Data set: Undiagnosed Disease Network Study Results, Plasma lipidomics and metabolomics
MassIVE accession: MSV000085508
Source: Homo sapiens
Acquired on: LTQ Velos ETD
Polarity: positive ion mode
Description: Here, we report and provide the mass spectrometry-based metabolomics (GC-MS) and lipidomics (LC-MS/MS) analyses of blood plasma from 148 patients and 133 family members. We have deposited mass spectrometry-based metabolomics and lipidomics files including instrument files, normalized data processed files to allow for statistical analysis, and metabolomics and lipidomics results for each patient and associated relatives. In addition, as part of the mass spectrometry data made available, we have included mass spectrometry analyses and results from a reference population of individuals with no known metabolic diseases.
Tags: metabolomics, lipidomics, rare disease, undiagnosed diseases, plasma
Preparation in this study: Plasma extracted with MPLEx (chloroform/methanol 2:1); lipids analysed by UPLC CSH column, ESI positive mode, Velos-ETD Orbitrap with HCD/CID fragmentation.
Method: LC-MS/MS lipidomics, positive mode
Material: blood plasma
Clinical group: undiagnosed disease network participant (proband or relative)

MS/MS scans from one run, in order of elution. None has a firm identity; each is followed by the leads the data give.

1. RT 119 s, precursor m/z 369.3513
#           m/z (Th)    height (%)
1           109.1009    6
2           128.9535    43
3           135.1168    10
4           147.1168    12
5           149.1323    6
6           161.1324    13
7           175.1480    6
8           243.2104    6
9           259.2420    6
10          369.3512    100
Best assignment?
[M+H-H2O]+ of C27H46O; best candidate, uncertain: Cholesterol, CC(C)CCCC(C)C1CCC2C3CC=C4CC(O)CCC4(C)C3CCC12C. Class: Steroids and steroid derivatives. Estimated probability 0.59.
Candidates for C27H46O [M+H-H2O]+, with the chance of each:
Cholesterol, CC(C)CCCC(C)C1CCC2C3CC=C4CC(O)CCC4(C)C3CCC12C 0.59
none of these 0.41
Peak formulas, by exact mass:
109.1009 C8H13+
135.1168 C10H15+
147.1168 C11H15+
149.1323 C11H17+
161.1324 C12H17+
175.1480 C13H19+ (loss of C14H26)
243.2104 C18H27+ (loss of C9H18)
259.2420 C19H31+ (loss of C8H14)
369.3512 precursor

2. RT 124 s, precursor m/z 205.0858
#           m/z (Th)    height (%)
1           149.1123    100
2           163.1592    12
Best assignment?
Tentative composition C12H13O3+. A better scan would help confirm this. Much of the strong signal is not assigned to this ion.

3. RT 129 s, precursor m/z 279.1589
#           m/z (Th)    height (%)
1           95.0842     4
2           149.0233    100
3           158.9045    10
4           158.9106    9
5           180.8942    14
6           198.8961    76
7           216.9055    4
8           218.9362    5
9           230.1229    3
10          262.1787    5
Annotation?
Ion C16H23O4+, likely [M+H]+ of C16H22O4; structure open. Class: Benzene and substituted derivatives. Estimated probability 0.81.
Candidates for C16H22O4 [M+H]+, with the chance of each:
Dibutyl phthalate, CCCCOC(=O)c1ccccc1C(=O)OCCCC 0.18
Diisobutyl phthalate, CC(C)COC(=O)c1ccccc1C(=O)OCC(C)C 0.05
Octyl hydrogen phthalate, CCCCCCCCOC(=O)c1ccccc1C(=O)O 0.04
none of these 0.73
Peak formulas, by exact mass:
149.0233 C8H5O3+ (loss of C8H18O)

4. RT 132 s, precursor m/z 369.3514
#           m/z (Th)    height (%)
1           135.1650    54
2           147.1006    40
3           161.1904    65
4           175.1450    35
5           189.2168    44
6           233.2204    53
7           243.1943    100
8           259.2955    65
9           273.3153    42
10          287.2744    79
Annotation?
The ion is C27H45+. A better scan would help confirm this. Much of the strong signal is not assigned to this ion.

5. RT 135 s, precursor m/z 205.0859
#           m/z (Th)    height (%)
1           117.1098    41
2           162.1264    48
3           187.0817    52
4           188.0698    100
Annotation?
Tentative composition C12H13O3+. A better scan would help confirm this.

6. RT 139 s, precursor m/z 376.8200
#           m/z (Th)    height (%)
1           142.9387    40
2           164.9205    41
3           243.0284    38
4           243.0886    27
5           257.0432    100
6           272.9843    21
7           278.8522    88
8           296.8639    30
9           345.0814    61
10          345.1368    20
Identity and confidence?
Likely inorganic or metal-containing ion. A better scan would help confirm this. Estimated probability 0.78.

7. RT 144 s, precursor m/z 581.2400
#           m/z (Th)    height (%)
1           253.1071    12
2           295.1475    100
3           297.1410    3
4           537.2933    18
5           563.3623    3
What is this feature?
Tentative composition C33H33N4O6+. Class: Tetrapyrroles and derivatives. A better scan would help confirm this. Estimated probability 0.73.
Peak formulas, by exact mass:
253.1071 C13H17O5+
295.1475 C23H19+

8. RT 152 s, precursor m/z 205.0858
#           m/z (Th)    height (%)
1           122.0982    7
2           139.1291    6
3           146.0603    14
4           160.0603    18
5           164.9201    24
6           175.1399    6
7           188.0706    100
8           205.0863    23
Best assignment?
Likely inorganic or metal-containing ion. A better scan would help confirm this. Estimated probability 0.78.

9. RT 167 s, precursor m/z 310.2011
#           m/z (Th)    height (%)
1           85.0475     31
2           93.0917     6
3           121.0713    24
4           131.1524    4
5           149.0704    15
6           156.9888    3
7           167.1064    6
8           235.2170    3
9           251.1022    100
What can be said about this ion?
Tentative composition C17H28NO4+. A better scan would help confirm this. Much of the strong signal is not assigned to this ion.

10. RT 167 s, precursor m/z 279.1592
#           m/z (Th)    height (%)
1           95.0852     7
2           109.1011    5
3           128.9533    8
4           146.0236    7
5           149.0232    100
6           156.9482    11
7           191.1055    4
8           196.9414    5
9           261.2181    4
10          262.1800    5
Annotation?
Ion C16H23O4+, likely [M+H]+ of C16H22O4; structure open. Class: Benzene and substituted derivatives. A better scan would help confirm this. Estimated probability 0.73.
Candidates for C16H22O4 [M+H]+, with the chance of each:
Dibutyl phthalate, CCCCOC(=O)c1ccccc1C(=O)OCCCC 0.27
Diisobutyl phthalate, CC(C)COC(=O)c1ccccc1C(=O)OCC(C)C 0.06
Octyl hydrogen phthalate, CCCCCCCCOC(=O)c1ccccc1C(=O)O 0.05
none of these 0.62
Peak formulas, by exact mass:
95.0852 C7H11+ (loss of C9H12O4)
109.1011 C8H13+ (loss of C8H10O4)
149.0232 C8H5O3+ (loss of C8H18O)

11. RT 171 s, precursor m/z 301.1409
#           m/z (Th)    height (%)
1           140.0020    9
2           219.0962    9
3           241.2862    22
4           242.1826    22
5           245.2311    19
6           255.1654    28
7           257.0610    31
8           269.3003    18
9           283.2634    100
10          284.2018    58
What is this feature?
Tentative composition C16H22NaO4+. A better scan would help confirm this. Much of the strong signal is not assigned to this ion.

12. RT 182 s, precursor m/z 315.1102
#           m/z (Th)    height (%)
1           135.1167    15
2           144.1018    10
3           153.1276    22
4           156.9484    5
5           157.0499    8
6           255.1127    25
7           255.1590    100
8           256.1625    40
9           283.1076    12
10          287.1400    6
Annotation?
Small ions: 153.1276 C10H17O+, 144.1018 C7H14NO2+, 135.1167 C10H15+.

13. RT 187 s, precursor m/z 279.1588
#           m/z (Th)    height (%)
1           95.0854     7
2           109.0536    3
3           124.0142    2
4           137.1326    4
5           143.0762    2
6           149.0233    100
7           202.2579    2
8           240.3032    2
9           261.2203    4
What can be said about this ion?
Tentatively Dibutyl phthalate, CCCCOC(=O)c1ccccc1C(=O)OCCCC or a related isomer (C16H22O4, [M+H]+). Class: Benzene and substituted derivatives. Estimated probability 0.51.
Candidates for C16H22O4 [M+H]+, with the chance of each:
Dibutyl phthalate, CCCCOC(=O)c1ccccc1C(=O)OCCCC 0.51
Diisobutyl phthalate, CC(C)COC(=O)c1ccccc1C(=O)OCC(C)C 0.07
MEHP, CCCCC(CC)COC(=O)c1ccccc1C(=O)O 0.05
none of these 0.37
Peak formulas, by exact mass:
95.0854 C7H11+ (loss of C9H12O4)
137.1326 C10H17+ (loss of C6H6O4)
149.0233 C8H5O3+ (loss of C8H18O)

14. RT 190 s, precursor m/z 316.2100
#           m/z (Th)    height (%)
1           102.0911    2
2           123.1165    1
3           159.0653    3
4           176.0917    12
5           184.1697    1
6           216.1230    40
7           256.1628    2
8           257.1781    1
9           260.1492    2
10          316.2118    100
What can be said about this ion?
[M+H]+ of C16H29NO5; best candidate, uncertain: COC(=O)CCC(=O)OCCN1C(C)(C)CC(O)CC1(C)C. Estimated probability 0.64.
Candidates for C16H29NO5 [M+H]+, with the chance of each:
COC(=O)CCC(=O)OCCN1C(C)(C)CC(O)CC1(C)C 0.64
C=C(CC(=O)OC)OOCCN1C(C)(C)CC(O)CC1(C)C 0.06
COC(=O)CCC(=O)OCCN1C(C)(C)CCC(O)C1(C)C 0.03
none of these 0.27
Peak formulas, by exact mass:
102.0911 C5H12NO+
159.0653 C7H11O4+ (loss of C9H19NO)
176.0917 C7H14NO4+ (loss of C9H16O)
216.1230 C10H18NO4+ (loss of C6H12O)
260.1492 C12H22NO5+ (loss of C4H8)
316.2118 precursor

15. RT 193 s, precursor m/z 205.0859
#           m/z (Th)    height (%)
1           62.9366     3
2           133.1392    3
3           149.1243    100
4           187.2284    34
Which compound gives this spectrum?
Tentative composition C12H13O3+. A better scan would help confirm this. Much of the strong signal is not assigned to this ion.

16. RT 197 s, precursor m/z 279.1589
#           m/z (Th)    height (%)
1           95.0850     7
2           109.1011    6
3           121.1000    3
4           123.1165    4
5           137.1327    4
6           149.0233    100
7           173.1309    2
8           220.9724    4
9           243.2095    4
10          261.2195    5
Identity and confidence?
Tentatively Dibutyl phthalate, CCCCOC(=O)c1ccccc1C(=O)OCCCC or a related isomer (C16H22O4, [M+H]+). Class: Benzene and substituted derivatives. Estimated probability 0.51.
Candidates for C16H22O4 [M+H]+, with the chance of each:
Dibutyl phthalate, CCCCOC(=O)c1ccccc1C(=O)OCCCC 0.51
Diisobutyl phthalate, CC(C)COC(=O)c1ccccc1C(=O)OCC(C)C 0.07
MEHP, CCCCC(CC)COC(=O)c1ccccc1C(=O)O 0.05
none of these 0.37
Peak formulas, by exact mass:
95.0850 C7H11+ (loss of C9H12O4)
109.1011 C8H13+ (loss of C8H10O4)
123.1165 C9H15+ (loss of C7H8O4)
149.0233 C8H5O3+ (loss of C8H18O)

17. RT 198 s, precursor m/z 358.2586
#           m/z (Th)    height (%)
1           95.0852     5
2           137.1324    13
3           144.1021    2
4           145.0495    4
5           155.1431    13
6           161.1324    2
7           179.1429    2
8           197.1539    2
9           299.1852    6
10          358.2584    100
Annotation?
Ion C19H36NO5+, likely [M+H]+ of C19H35NO5; structure open. Estimated probability 0.86.
Peak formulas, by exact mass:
95.0852 C7H11+
137.1324 C10H17+
144.1021 C7H14NO2+
145.0495 C6H9O4+
155.1431 C10H19O+
161.1324 C12H17+ (loss of C7H19NO5)
179.1429 C12H19O+ (loss of C7H17NO4)
197.1539 C12H21O2+ (loss of C7H15NO3)
299.1852 C16H27O5+ (loss of C3H9N)
358.2584 precursor

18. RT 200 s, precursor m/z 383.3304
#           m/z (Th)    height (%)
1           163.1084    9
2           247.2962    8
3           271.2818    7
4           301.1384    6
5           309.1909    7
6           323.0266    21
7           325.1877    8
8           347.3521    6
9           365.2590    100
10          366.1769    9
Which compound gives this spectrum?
Tentative composition C27H43O+. A better scan would help confirm this. Much of the strong signal is not assigned to this ion.

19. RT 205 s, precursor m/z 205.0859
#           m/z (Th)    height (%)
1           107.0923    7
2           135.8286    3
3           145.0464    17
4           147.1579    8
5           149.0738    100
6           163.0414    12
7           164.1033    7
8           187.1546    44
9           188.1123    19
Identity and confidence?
Tentative composition C12H13O3+. A better scan would help confirm this. Much of the strong signal is not assigned to this ion.

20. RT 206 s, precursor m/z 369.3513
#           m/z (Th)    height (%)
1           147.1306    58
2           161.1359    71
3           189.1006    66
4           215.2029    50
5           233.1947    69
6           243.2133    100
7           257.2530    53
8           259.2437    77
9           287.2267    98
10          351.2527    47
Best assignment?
The ion is C27H45+. A better scan would help confirm this. Much of the strong signal is not assigned to this ion.

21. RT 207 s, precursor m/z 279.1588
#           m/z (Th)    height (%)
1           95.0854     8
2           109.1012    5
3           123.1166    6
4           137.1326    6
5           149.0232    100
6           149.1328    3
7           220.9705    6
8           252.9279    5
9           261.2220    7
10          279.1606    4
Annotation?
Tentatively Dibutyl phthalate, CCCCOC(=O)c1ccccc1C(=O)OCCCC or a related isomer (C16H22O4, [M+H]+). Class: Benzene and substituted derivatives. Estimated probability 0.50.
Candidates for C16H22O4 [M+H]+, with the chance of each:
Dibutyl phthalate, CCCCOC(=O)c1ccccc1C(=O)OCCCC 0.50
Diisobutyl phthalate, CC(C)COC(=O)c1ccccc1C(=O)OCC(C)C 0.07
MEHP, CCCCC(CC)COC(=O)c1ccccc1C(=O)O 0.05
none of these 0.38
Peak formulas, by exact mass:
95.0854 C7H11+ (loss of C9H12O4)
109.1012 C8H13+ (loss of C8H10O4)
123.1166 C9H15+ (loss of C7H8O4)
137.1326 C10H17+ (loss of C6H6O4)
149.0232 C8H5O3+ (loss of C8H18O)
279.1606 precursor

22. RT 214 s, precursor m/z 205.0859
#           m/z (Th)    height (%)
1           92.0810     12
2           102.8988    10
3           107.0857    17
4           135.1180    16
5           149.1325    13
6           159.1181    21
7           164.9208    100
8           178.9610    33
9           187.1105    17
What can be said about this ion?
Tentative composition C12H13O3+. A better scan would help confirm this.

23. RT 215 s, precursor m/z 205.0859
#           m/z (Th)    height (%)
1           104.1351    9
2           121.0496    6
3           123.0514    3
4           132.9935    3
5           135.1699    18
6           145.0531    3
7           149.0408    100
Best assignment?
Tentative composition C12H13O3+. A better scan would help confirm this. Much of the strong signal is not assigned to this ion.

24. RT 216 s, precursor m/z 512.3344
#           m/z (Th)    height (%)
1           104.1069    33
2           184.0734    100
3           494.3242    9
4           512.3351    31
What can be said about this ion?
A weak lead: LPC 16:0;O, C24H50NO8P, [M+H]+. Estimated probability 0.99.
Peak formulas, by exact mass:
104.1069 C5H14NO+
184.0734 C5H15NO4P+
494.3242 C24H49NO7P+ (loss of H2O)
512.3351 precursor

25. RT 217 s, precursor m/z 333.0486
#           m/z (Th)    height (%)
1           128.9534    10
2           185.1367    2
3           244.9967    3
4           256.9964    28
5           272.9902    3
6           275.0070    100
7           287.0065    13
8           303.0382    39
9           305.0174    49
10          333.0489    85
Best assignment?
Likely metal adduct ion. Estimated probability 0.53.

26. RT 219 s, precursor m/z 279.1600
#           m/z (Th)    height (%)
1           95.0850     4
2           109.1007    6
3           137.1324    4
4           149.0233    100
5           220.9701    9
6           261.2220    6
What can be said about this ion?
Ion C16H23O4+, likely [M+H]+ of C16H22O4; structure open. Class: Benzene and substituted derivatives. Estimated probability 0.95.
Candidates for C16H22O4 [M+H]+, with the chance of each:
Dibutyl phthalate, CCCCOC(=O)c1ccccc1C(=O)OCCCC 0.30
Diisobutyl phthalate, CC(C)COC(=O)c1ccccc1C(=O)OCC(C)C 0.11
MEHP, CCCCC(CC)COC(=O)c1ccccc1C(=O)O 0.08
Octyl hydrogen phthalate, CCCCCCCCOC(=O)c1ccccc1C(=O)O 0.05
none of these 0.46
Peak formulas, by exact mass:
95.0850 C7H11+ (loss of C9H12O4)
109.1007 C8H13+ (loss of C8H10O4)
149.0233 C8H5O3+ (loss of C8H18O)

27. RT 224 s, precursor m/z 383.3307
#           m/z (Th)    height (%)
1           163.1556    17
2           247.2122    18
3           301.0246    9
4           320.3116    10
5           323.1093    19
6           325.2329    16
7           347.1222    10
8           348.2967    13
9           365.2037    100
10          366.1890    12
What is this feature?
Tentative composition C27H43O+. A better scan would help confirm this. Much of the strong signal is not assigned to this ion.

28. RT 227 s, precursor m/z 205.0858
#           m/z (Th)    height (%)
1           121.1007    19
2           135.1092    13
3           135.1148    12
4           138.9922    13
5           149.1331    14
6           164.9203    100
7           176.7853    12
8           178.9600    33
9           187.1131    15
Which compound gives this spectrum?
Tentative composition C12H13O3+. A better scan would help confirm this.

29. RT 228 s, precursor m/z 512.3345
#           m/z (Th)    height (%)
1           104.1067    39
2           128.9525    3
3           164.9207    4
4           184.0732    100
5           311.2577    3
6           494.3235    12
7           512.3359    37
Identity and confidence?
A weak lead: LPC 16:0;O, C24H50NO8P, [M+H]+. Estimated probability 0.99.
Peak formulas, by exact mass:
104.1067 C5H14NO+
184.0732 C5H15NO4P+
494.3235 C24H49NO7P+ (loss of H2O)
512.3359 precursor

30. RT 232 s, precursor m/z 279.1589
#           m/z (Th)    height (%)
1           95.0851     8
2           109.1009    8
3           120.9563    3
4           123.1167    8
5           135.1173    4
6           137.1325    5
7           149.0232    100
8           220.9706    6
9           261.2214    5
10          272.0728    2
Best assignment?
Tentatively Dibutyl phthalate, CCCCOC(=O)c1ccccc1C(=O)OCCCC or a related isomer (C16H22O4, [M+H]+). Estimated probability 0.51.
Candidates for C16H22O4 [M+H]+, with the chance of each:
Dibutyl phthalate, CCCCOC(=O)c1ccccc1C(=O)OCCCC 0.51
Diisobutyl phthalate, CC(C)COC(=O)c1ccccc1C(=O)OCC(C)C 0.07
MEHP, CCCCC(CC)COC(=O)c1ccccc1C(=O)O 0.05
none of these 0.37
Peak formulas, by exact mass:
95.0851 C7H11+ (loss of C9H12O4)
109.1009 C8H13+ (loss of C8H10O4)
123.1167 C9H15+ (loss of C7H8O4)
137.1325 C10H17+ (loss of C6H6O4)
149.0232 C8H5O3+ (loss of C8H18O)

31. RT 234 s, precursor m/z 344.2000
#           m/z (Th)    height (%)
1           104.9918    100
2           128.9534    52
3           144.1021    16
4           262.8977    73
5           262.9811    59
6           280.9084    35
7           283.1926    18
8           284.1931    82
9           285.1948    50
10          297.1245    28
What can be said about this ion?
Small ions: 144.1021 C7H14NO2+.

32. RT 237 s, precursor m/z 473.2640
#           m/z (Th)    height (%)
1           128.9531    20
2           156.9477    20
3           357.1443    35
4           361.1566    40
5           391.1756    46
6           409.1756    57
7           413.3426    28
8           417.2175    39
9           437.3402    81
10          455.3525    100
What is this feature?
No confident match or formula.

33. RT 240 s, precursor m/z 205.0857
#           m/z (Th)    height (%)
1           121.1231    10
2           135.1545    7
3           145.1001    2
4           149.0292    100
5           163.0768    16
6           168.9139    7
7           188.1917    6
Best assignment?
Tentative composition C12H13O3+. A better scan would help confirm this. Much of the strong signal is not assigned to this ion.

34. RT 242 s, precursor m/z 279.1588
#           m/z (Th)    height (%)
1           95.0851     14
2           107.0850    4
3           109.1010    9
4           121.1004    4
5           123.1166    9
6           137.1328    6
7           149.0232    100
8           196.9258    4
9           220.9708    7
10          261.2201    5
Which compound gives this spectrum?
Tentatively Dibutyl phthalate, CCCCOC(=O)c1ccccc1C(=O)OCCCC or a related isomer (C16H22O4, [M+H]+). Class: Benzene and substituted derivatives. Estimated probability 0.50.
Candidates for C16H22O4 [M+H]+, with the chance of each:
Dibutyl phthalate, CCCCOC(=O)c1ccccc1C(=O)OCCCC 0.50
Diisobutyl phthalate, CC(C)COC(=O)c1ccccc1C(=O)OCC(C)C 0.07
MEHP, CCCCC(CC)COC(=O)c1ccccc1C(=O)O 0.05
none of these 0.38
Peak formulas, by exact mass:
95.0851 C7H11+ (loss of C9H12O4)
109.1010 C8H13+ (loss of C8H10O4)
121.1004 C9H13+ (loss of C7H10O4)
123.1166 C9H15+ (loss of C7H8O4)
137.1328 C10H17+ (loss of C6H6O4)
149.0232 C8H5O3+ (loss of C8H18O)
